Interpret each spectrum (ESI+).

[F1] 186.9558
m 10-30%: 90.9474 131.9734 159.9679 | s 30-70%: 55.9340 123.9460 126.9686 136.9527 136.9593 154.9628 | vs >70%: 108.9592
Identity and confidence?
Likely inorganic or metal-containing ion. (p = 0.65). Retention 230 s.

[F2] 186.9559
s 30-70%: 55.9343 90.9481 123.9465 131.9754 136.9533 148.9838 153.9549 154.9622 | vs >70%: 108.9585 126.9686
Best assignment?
Likely inorganic or metal-containing ion. (p = 0.65). Retention 219 s.

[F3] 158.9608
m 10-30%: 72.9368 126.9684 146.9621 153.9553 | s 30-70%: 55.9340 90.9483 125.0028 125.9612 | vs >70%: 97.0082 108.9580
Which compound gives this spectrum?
Likely inorganic or metal-containing ion. (p = 0.80). Retention 225 s.

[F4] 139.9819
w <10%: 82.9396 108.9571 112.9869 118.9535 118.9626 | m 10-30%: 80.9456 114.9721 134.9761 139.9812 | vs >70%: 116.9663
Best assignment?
Likely inorganic or metal-containing ion. (p = 0.65). Retention 230 s.

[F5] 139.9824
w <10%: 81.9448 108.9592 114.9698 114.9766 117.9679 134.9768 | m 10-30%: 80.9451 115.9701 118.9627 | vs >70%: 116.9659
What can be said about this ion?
Likely inorganic or metal-containing ion. (p = 0.65). Retention 221 s.

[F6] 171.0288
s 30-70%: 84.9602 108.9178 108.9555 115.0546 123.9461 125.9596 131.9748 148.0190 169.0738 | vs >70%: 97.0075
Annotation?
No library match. No confident formula. Retention 240 s.

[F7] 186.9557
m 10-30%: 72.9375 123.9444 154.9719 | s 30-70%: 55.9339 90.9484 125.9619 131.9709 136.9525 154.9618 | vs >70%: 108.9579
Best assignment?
Likely inorganic or metal-containing ion. (p = 0.80). Retention 232 s.

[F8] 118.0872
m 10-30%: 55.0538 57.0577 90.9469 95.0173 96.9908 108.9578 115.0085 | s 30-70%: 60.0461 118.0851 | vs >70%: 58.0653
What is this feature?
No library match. No confident formula. Precursor loses C2H4O2 to 58.0653. Low-mass fragments fit 58.0653 C3H8N+, 55.0538 C4H7+. Retention 227 s.

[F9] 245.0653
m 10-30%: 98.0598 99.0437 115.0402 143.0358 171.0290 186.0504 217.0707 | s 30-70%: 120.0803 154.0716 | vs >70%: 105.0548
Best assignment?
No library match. No confident formula. Precursor loses CO to 217.0707. Low-mass fragments fit 105.0548 C4H9O3+. Retention 224 s.

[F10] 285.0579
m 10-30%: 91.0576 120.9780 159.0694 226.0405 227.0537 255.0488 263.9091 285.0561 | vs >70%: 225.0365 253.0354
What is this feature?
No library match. No confident formula. Precursor loses CH2O to 255.0488, C2H4O2 to 225.0365. Retention 239 s.

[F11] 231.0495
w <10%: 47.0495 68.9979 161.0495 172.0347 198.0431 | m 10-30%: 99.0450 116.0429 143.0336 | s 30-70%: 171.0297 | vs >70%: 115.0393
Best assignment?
Ion formula probably C9H11O7+. A better scan would help confirm this. (p = 0.71). Retention 245 s.
Peak assignments: 47.0495 C2H7O+; 68.9979 C3HO2+; 99.0450 C5H7O2+; 115.0393 C5H7O3+; 143.0336 C6H7O4+; 171.0297 C7H7O5+

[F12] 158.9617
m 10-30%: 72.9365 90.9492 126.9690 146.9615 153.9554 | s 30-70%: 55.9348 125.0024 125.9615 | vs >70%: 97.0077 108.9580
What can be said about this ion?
Likely inorganic or metal-containing ion. (p = 0.80). Retention 226 s.

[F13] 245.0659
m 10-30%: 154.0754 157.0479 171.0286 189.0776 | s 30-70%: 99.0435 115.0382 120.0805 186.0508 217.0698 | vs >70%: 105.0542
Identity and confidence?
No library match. No confident formula. Low-mass fragments fit 115.0382 C5H7O3+, 105.0542 C4H9O3+. Retention 223 s.

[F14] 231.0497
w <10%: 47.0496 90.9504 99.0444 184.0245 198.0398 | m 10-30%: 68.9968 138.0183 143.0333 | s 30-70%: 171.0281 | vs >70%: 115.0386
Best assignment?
C9H11O7+; most likely C9H10O7 as [M+H]+. No structure assigned. (p = 0.87). Retention 235 s.
Peak assignments: 47.0496 C2H7O+; 68.9968 C3HO2+; 99.0444 C5H7O2+; 115.0386 C5H7O3+; 143.0333 C6H7O4+; 171.0281 C7H7O5+

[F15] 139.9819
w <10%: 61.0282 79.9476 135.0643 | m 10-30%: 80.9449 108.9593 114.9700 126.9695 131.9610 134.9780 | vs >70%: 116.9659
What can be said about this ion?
Likely inorganic or metal-containing ion. (p = 0.65). Retention 229 s.

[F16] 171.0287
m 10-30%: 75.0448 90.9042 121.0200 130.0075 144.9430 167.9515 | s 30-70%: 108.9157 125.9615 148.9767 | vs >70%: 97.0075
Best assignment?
Ion formula probably C7H7O5+. Possibly formed in the source. Much of the strong signal is not assigned to this ion. Retention 243 s.

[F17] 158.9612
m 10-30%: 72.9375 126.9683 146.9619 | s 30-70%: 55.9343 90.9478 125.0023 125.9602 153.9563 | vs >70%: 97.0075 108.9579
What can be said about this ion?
Likely inorganic or metal-containing ion. (p = 0.80). Retention 238 s.

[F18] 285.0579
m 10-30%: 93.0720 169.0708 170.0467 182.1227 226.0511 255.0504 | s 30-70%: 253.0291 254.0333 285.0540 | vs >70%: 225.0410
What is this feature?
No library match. No confident formula. Retention 227 s.

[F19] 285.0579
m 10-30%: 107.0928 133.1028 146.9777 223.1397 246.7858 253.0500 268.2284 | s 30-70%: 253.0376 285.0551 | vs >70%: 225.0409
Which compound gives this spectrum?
Ion formula probably C10H14NaO8+. This ion alone may not settle the call. Much of the strong signal is not assigned to this ion. Retention 226 s.

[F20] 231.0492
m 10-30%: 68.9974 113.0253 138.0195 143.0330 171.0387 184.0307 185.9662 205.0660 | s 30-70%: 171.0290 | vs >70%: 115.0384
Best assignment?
Ion formula probably C9H11O7+. (p = 0.69). Retention 221 s.
Peak assignments: 68.9974 C3HO2+; 115.0384 C5H7O3+; 143.0330 C6H7O4+; 171.0290 C7H7O5+

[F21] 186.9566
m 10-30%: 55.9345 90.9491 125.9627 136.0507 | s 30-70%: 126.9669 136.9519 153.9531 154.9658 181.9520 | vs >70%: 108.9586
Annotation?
Likely inorganic or metal-containing ion. (p = 0.65). Retention 243 s.

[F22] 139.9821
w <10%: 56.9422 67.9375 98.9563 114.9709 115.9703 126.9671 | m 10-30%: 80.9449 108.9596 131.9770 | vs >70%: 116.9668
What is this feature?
Likely inorganic or metal-containing ion. (p = 0.65). Retention 219 s.

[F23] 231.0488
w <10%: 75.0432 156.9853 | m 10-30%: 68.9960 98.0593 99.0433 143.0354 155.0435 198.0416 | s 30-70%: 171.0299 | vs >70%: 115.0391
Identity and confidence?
Composition C9H11O7+; not identified further. A better scan would help confirm this. Retention 223 s.

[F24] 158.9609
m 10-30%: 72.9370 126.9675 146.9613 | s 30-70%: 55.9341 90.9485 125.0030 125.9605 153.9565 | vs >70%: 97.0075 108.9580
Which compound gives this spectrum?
Likely inorganic or metal-containing ion. (p = 0.80). Retention 237 s.

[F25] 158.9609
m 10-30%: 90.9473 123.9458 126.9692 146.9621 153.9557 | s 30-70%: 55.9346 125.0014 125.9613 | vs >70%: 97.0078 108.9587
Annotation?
Likely inorganic or metal-containing ion. (p = 0.80). Retention 236 s.

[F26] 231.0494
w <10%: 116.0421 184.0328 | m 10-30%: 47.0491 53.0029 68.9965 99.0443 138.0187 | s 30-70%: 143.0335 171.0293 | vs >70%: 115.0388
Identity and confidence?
C9H11O7+; most likely C9H10O7 as [M+H]+. No structure assigned. (p = 0.87). Retention 234 s.
Peak assignments: 47.0491 C2H7O+; 53.0029 C3HO+; 68.9965 C3HO2+; 99.0443 C5H7O2+; 115.0388 C5H7O3+; 143.0335 C6H7O4+; 171.0293 C7H7O5+

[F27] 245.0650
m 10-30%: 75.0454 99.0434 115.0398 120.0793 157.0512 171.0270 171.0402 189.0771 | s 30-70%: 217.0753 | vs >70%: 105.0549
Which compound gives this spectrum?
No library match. No confident formula. Low-mass fragments fit 115.0398 C5H7O3+, 105.0549 C4H9O3+. Retention 222 s.

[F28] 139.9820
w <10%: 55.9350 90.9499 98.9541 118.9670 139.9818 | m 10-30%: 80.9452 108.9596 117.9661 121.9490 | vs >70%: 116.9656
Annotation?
Likely inorganic or metal-containing ion. (p = 0.65). Retention 228 s.

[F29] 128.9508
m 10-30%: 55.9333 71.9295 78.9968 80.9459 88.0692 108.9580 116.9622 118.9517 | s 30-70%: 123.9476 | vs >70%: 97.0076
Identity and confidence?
Ion formula probably C2H3Cl2O2+. A better scan would help confirm this. Much of the strong signal is not assigned to this ion. Retention 241 s.

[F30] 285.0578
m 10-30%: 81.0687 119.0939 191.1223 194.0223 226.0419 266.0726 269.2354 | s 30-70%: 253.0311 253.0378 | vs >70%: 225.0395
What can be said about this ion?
Ion formula probably C10H14NaO8+. This ion alone may not settle the call. Retention 228 s.

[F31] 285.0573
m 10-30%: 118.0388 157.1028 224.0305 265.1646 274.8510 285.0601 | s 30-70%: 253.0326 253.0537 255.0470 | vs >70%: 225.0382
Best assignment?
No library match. No confident formula. Precursor loses CH2O to 255.0470, CH4O to 253.0326. Retention 240 s.

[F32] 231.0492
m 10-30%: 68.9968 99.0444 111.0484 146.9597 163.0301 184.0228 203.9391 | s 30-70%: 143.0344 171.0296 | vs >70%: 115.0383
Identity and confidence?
Ion formula probably C9H11O7+. (p = 0.83). Retention 222 s.
Peak assignments: 68.9968 C3HO2+; 99.0444 C5H7O2+; 115.0383 C5H7O3+; 143.0344 C6H7O4+; 171.0296 C7H7O5+

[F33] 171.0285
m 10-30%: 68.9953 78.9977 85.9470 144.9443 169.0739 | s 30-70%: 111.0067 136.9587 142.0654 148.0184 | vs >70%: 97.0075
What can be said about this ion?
Composition C7H7O5+; not identified further. Possibly formed in the source. Much of the strong signal is not assigned to this ion. Retention 236 s.

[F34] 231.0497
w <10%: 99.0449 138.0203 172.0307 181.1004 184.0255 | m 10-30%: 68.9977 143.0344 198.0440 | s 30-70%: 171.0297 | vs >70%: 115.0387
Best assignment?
C9H11O7+; most likely C9H10O7 as [M+H]+. No structure assigned. (p = 0.77). Retention 233 s.
Possible structures for C9H10O7 [M+H]+ (probability): bis(2-oxoethyl) 2-oxopentanedioate, O=CCOC(=O)CCC(=O)C(=O)OCC=O 9%; CC(=O)OC1C(=O)OC2C3OCOC3OC12 3%; not listed 88%
Peak assignments: 68.9977 C3HO2+; 99.0449 C5H7O2+; 115.0387 C5H7O3+; 143.0344 C6H7O4+; 171.0297 C7H7O5+

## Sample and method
Sample origin: Dictyotales
MS platform: UHPLC-ESI-MS qTof
Preparation in this study: Algal samples extracted, analysed by UHPLC-ESI-qTOF MS/MS.
Project: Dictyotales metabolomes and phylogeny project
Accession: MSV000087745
